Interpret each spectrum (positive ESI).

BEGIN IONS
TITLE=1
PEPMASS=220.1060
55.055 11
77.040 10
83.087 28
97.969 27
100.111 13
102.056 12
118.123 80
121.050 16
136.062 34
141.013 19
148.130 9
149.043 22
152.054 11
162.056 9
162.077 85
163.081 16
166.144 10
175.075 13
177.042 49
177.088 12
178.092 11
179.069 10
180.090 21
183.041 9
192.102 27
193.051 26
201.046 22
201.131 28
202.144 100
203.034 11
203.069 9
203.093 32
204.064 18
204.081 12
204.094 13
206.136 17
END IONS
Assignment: Small ions: 55.055 C4H7+. Retention 143 s.

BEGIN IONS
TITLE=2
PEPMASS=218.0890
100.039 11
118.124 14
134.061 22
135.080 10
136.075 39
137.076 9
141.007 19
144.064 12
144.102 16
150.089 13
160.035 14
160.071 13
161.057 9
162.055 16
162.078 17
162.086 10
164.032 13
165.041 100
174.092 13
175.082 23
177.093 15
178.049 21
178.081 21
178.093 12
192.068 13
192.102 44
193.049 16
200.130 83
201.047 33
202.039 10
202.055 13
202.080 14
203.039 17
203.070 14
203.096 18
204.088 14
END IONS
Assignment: Losses from the precursor: HNCO to 175.082. Small ions: 144.102 C7H14NO2+. Retention 145 s.

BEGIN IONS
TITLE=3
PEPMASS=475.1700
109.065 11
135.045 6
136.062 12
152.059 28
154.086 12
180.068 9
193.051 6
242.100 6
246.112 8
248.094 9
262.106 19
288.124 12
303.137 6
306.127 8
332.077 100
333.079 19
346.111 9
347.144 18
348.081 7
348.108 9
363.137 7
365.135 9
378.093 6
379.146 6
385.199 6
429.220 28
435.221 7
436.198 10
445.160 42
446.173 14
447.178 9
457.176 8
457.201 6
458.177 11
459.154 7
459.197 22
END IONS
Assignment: Losses from the precursor: CH2O to 445.160. Small ions: 109.065 C7H9O+. Retention 143 s.

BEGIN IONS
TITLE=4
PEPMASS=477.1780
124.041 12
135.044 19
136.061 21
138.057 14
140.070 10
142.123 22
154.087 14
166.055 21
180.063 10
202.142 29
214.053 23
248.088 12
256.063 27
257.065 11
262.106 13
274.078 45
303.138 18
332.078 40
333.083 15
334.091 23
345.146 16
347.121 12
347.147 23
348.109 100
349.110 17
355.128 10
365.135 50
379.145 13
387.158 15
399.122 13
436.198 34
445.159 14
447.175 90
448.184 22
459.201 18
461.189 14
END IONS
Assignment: Small ions: 154.087 C8H12NO2+, 142.123 C8H16NO+. Retention 142 s.

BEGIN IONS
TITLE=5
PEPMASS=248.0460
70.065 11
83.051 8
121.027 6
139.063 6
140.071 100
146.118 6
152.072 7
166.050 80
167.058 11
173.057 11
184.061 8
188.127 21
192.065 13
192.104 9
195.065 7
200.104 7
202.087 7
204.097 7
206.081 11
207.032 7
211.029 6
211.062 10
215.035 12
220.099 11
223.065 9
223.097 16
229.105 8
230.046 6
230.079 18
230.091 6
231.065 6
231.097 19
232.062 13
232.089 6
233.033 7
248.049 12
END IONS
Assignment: Not annotated. Retention 150 s.

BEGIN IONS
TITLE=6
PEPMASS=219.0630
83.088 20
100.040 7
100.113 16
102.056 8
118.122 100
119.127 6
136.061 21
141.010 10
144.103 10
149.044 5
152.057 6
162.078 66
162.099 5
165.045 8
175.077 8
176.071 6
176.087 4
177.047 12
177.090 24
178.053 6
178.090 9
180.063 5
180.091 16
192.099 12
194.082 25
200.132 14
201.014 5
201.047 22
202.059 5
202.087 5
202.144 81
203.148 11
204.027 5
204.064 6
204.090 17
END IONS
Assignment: Small ions: 100.040 C4H6NO2+. Retention 142 s.

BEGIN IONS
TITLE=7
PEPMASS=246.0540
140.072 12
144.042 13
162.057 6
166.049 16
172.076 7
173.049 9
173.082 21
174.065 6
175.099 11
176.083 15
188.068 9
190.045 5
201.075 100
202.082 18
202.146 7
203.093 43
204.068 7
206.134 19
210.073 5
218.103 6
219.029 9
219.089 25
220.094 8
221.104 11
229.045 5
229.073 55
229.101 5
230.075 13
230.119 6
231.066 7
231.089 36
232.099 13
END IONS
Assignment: Small ions: 140.072 C7H10NO2+. Retention 143 s.

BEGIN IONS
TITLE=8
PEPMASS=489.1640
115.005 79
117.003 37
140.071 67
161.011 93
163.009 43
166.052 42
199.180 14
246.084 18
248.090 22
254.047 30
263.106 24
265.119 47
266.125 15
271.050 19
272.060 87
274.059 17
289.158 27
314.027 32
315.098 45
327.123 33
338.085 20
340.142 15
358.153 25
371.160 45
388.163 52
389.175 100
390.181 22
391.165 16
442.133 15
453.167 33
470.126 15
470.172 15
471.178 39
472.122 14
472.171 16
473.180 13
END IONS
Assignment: Ranked ion formulas (unconfirmed): C25H26N2NaO7+ (89% of fragment height). Retention 144 s.

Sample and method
Sample origin: Lecanicillium psalliotae
MS platform: Xevo TQ MS
Study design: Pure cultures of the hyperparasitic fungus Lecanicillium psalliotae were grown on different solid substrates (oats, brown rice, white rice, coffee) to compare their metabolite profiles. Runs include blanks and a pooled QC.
Strain: H35
Medium: brown rice
Dataset: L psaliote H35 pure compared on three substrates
